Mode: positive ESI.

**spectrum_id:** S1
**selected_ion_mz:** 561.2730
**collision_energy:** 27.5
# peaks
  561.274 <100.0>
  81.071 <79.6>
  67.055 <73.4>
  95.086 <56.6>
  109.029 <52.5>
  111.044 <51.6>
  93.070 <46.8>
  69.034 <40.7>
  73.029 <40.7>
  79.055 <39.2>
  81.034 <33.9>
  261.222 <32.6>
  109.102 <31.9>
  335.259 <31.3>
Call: Ion formula probably C27H45O10S+.
Assigned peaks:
m/z 67.055 C5H7+
m/z 69.034 C4H5O+
m/z 73.029 C3H5O2+
m/z 79.055 C6H7+
m/z 81.034 C5H5O+
m/z 81.071 C6H9+
m/z 93.070 C7H9+
m/z 95.086 C7H11+
m/z 109.029 C6H5O2+
m/z 109.102 C8H13+
m/z 111.044 C6H7O2+
m/z 261.222 C18H29O+
m/z 335.259 C21H35O3+
m/z 561.274 C27H45O10S+ precursor

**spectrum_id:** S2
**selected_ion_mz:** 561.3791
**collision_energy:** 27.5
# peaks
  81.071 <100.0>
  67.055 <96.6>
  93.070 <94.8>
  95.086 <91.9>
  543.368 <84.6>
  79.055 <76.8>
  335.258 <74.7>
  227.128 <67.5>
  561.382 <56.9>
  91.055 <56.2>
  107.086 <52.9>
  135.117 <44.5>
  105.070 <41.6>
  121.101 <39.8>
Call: C33H53O7+; most likely C33H52O7 as [M+H]+. No structure assigned.
Assigned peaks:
m/z 67.055 C5H7+
m/z 79.055 C6H7+
m/z 81.071 C6H9+
m/z 91.055 C7H7+
m/z 93.070 C7H9+
m/z 95.086 C7H11+
m/z 105.070 C8H9+
m/z 107.086 C8H11+
m/z 121.101 C9H13+
m/z 135.117 C10H15+
m/z 227.128 C12H19O4+
m/z 335.258 C21H35O3+
m/z 543.368 C33H51O6+ (loss of H2O)
m/z 561.382 C33H53O7+ precursor

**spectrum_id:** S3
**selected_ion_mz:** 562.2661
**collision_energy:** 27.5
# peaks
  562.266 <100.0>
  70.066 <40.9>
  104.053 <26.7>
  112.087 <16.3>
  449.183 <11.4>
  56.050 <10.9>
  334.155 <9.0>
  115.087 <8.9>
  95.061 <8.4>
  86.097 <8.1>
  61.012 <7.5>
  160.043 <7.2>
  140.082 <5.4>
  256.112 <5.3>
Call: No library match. No formula scored well. Small ions: 115.087 C5H11N2O+, 112.087 C5H10N3+, 95.061 C5H7N2+, 86.097 C5H12N+. Often a marker: 86.097 (leucine or isoleucine immonium); isomers are possible.

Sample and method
Species named by the depositors: Canna indica
MS platform: Q Exactive
Data set: Reference metabolome of Canna indica, several tissues, redundant spectra removed
